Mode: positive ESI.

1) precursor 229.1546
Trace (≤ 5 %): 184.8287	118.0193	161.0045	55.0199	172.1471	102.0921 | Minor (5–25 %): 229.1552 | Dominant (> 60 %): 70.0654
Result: Ion formula probably C11H21N2O3+. Eluted at 229 s.
Structure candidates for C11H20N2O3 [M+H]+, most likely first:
Pro-ile, CCC(C)C(NC(=O)C1CCCN1)C(=O)O: 0.15
not listed: 0.85

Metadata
Species: Rattus
MS platform: Q Exactive
Preparation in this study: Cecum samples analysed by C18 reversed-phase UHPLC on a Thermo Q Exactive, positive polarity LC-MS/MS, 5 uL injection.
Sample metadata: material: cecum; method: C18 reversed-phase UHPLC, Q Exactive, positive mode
Dataset: SEED - Rat Cecum
Tags: SEED, CMI, rat, cecum
MassIVE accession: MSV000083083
